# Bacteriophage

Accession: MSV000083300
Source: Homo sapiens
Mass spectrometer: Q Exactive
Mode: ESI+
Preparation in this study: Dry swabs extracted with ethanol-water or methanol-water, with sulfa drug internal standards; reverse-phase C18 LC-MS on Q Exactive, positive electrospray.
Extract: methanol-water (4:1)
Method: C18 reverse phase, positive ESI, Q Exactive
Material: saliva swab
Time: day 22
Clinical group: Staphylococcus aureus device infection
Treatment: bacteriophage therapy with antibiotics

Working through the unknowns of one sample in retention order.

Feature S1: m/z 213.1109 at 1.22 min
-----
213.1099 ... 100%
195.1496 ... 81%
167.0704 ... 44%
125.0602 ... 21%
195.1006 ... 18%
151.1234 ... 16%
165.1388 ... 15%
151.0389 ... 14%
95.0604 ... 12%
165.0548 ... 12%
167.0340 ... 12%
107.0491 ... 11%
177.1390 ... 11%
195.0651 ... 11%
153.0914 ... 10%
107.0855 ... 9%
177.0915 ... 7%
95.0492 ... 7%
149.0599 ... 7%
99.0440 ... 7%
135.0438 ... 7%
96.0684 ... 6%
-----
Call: Tentative composition C9H18NaO4+. This spectrum alone may not be enough to confirm it.

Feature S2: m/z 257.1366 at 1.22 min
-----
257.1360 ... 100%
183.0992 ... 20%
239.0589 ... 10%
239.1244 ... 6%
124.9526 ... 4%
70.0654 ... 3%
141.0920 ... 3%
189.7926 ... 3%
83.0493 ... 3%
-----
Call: Fragments with one fitting formula: 83.0493 C5H7O+, 70.0654 C4H8N+. Formula: undetermined. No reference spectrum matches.

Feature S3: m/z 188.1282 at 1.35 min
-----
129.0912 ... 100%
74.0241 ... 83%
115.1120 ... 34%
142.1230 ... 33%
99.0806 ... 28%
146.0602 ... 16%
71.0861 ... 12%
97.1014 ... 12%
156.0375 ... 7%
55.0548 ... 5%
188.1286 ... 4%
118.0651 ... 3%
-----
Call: [M+H]+ of C9H17NO3; best candidate, uncertain: 2-amino-4-oxononanoic acid, CCCCCC(=O)CC(N)C(=O)O. Confidence 0.68.
Candidates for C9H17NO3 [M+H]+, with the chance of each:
  2-amino-4-oxononanoic acid, CCCCCC(=O)CC(N)C(=O)O 68%
  not listed 32%
Peaks:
  55.0548 = C4H7+
  71.0861 = C5H11+
  74.0241 = C2H4NO2+
  97.1014 = C7H13+
  99.0806 = C6H11O+
  115.1120 = C7H15O+
  129.0912 = C7H13O2+
  142.1230 = C8H16NO+
  188.1286 = C9H18NO3+ (precursor)

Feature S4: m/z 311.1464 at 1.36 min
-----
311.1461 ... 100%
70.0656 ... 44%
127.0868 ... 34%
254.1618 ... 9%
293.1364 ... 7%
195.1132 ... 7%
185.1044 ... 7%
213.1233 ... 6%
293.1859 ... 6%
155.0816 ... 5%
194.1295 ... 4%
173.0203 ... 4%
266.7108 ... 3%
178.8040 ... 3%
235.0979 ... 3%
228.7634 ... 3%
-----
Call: Precursor loses H2O to 293.1364. Tentative formulas, best first: C12H19N6O4+ (score 0.87, explains 65%). The first would be C12H18N6O4 as [M+H]+. If C12H19N6O4+: main product ions: 293.1364 C12H17N6O3+, 213.1233 C10H17N2O3+, 195.1132 C10H15N2O2+, 194.1295 C10H16N3O+, 185.1044 C7H13N4O2+, 155.0816 C7H11N2O2+, 127.0868 C6H11N2O+, 70.0656 C4H8N+. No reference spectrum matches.

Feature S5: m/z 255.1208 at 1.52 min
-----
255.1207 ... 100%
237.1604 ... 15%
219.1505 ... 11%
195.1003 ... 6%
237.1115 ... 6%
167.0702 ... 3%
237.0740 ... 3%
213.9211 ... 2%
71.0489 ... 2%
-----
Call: Precursor loses H2O to 237.1115, C2H4O2 to 195.1003. Fragments with one fitting formula: 71.0489 C4H7O+. Formula: undetermined. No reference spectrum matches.

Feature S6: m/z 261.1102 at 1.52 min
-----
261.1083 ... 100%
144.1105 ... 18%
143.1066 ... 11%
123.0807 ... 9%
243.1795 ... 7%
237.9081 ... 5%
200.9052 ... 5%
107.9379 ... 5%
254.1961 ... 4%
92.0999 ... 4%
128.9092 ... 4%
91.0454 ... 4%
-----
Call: Fragments with one fitting formula: 143.1066 C8H15O2+, 123.0807 C8H11O+. Formula: undetermined. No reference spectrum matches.

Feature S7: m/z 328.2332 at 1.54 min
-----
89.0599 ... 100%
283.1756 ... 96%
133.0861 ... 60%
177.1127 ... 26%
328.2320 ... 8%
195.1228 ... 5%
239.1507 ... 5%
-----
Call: [M+NH4]+ of C14H30O7; best candidate, uncertain: CCOCCOCCOCCOCCOCCOCCO. Confidence 0.63.
Candidates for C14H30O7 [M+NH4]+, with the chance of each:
  CCOCCOCCOCCOCCOCCOCCO 63%
  not listed 37%
Peaks:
  89.0599 = C4H9O2+
  133.0861 = C6H13O3+
  177.1127 = C8H17O4+
  195.1228 = C8H19O5+
  283.1756 = C12H27O7+
  328.2320 = C14H34NO7+ (precursor)

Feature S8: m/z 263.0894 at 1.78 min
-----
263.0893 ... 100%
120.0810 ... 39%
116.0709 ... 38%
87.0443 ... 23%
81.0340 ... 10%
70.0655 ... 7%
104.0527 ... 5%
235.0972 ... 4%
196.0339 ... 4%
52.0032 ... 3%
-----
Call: Fragments with one fitting formula: 120.0810 C8H10N+, 116.0709 C5H10NO2+, 87.0443 C4H7O2+, 81.0340 C5H5O+, 70.0655 C4H8N+. Tentative formulas, best first: C10H19N2O2S2+ (score 0.24, explains 88%). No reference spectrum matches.

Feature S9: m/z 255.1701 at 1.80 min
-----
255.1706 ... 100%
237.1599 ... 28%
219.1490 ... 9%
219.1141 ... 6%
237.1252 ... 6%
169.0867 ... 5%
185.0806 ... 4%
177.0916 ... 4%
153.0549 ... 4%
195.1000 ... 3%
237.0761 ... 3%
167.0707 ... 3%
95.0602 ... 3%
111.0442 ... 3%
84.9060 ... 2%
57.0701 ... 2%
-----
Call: Tentative composition C13H23N2O3+. This scan alone may not settle the call. Confidence 0.67.
Peaks:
  57.0701 = C4H9+
  95.0602 = C5H7N2+
  111.0442 = C6H7O2+
  153.0549 = C8H9O3+
  167.0707 = C9H11O3+
  169.0867 = C9H13O3+
  177.0916 = C11H13O2+
  219.1490 = C13H19N2O+
  237.1599 = C13H21N2O2+
  255.1706 = C13H23N2O3+ (precursor)

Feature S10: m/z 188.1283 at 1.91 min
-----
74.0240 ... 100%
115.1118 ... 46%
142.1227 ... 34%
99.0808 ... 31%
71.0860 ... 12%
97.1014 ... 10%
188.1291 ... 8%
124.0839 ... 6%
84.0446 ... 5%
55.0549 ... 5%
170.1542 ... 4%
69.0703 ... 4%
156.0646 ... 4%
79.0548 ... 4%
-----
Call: [M+H]+ of C9H17NO3; best candidate, uncertain: 2-amino-4-oxononanoic acid, CCCCCC(=O)CC(N)C(=O)O. Class: Carboxylic acids and derivatives. Confidence 0.69.
Candidates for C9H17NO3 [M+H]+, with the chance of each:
  2-amino-4-oxononanoic acid, CCCCCC(=O)CC(N)C(=O)O 69%
  not listed 31%
Peaks:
  55.0549 = C4H7+
  69.0703 = C5H9+
  71.0860 = C5H11+
  74.0240 = C2H4NO2+
  84.0446 = C4H6NO+
  97.1014 = C7H13+
  99.0808 = C6H11O+
  115.1118 = C7H15O+
  142.1227 = C8H16NO+
  188.1291 = C9H18NO3+ (precursor)

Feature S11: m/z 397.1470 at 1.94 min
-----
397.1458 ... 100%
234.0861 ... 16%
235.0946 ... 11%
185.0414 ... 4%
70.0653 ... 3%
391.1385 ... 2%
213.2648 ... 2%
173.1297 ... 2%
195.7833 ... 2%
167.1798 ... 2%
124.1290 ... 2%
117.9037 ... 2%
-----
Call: Precursor loses C6H10O5 to 235.0946. Fragments with one fitting formula: 167.1798 C12H23+, 70.0653 C4H8N+. Formula: undetermined. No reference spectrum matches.

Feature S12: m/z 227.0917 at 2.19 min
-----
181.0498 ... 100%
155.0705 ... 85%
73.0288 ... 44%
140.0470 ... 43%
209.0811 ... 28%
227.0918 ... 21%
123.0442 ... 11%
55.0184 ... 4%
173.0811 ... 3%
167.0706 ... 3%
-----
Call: [M+H]+ of C11H14O5, probably COc1cc(C(=O)CCO)cc(OC)c1O. Class: Organooxygen compounds. Confidence 0.73.
Candidates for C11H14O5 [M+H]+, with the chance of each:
  COc1cc(C(=O)CCO)cc(OC)c1O 73%
  not listed 27%
Peaks:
  55.0184 = C3H3O+
  73.0288 = C3H5O2+
  123.0442 = C7H7O2+
  140.0470 = C7H8O3+•
  155.0705 = C8H11O3+ (piece *c1cc(OC)c(O)c(OC)c1)
  181.0498 = C9H9O4+
  209.0811 = C11H13O4+
  227.0918 = C11H15O5+ (precursor)

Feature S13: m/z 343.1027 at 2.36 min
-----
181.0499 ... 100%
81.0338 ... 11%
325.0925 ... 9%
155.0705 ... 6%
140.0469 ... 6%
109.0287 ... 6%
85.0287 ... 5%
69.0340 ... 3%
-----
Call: Tentatively COc1cc(C(=O)OCC2OC(O)C(O)C(O)C2O)cc(OC)c1O or a related isomer (C15H20O10, [M+H-H2O]+). Class: Tannins. Confidence 0.59.
Candidates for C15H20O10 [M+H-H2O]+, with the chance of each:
  COc1cc(C(=O)OCC2OC(O)C(O)C(O)C2O)cc(OC)c1O 59%
  Benzoic acid + 1O, 2MeO, O-Hex, COc1cc(C(=O)OC2OC(CO)C(O)C(O)C2O)cc(OC)c1O 5%
  not listed 36%
Peaks:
  81.0338 = C5H5O+
  85.0287 = C4H5O2+
  109.0287 = C6H5O2+
  155.0705 = C8H11O3+
  181.0499 = C9H9O4+
  325.0925 = C15H17O8+

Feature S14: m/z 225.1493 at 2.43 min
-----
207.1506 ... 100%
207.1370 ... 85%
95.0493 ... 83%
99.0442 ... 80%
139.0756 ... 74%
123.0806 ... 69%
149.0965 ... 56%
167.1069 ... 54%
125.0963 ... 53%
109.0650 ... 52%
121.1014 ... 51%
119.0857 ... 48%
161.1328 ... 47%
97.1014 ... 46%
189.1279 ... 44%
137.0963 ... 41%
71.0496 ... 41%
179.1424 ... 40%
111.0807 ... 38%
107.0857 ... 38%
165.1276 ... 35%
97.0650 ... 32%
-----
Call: Likely formula C13H20O3 ([M+H]+, ion C13H21O3+). Confidence 0.88.
Peaks:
  71.0496 = C4H7O+
  95.0493 = C6H7O+
  97.0650 = C6H9O+
  97.1014 = C7H13+
  99.0442 = C5H7O2+
  107.0857 = C8H11+
  109.0650 = C7H9O+
  111.0807 = C7H11O+
  119.0857 = C9H11+
  121.1014 = C9H13+
  123.0806 = C8H11O+
  125.0963 = C8H13O+
  137.0963 = C9H13O+
  139.0756 = C8H11O2+
  149.0965 = C10H13O+
  161.1328 = C12H17+
  165.1276 = C11H17O+
  167.1069 = C10H15O2+
  179.1424 = C12H19O+
  189.1279 = C13H17O+

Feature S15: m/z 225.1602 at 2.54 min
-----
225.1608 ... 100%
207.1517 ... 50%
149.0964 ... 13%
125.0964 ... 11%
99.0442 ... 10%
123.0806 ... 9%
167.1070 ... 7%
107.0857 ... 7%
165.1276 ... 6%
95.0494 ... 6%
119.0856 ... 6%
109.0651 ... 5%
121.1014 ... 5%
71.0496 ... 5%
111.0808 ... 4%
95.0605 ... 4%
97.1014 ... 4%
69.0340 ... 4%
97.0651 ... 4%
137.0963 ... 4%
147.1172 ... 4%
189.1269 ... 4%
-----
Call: Likely formula C12H20N2O2 ([M+H]+, ion C12H21N2O2+). Confidence 0.97.
Peaks:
  69.0340 = C4H5O+
  71.0496 = C4H7O+
  95.0494 = C6H7O+
  95.0605 = C5H7N2+
  97.0651 = C6H9O+
  97.1014 = C7H13+
  99.0442 = C5H7O2+
  107.0857 = C8H11+
  109.0651 = C7H9O+
  111.0808 = C7H11O+
  119.0856 = C9H11+
  121.1014 = C9H13+
  123.0806 = C8H11O+
  125.0964 = C8H13O+
  137.0963 = C9H13O+
  147.1172 = C11H15+
  149.0964 = C10H13O+
  165.1276 = C11H17O+
  167.1070 = C10H15O2+
  225.1608 = C12H21N2O2+ (precursor)
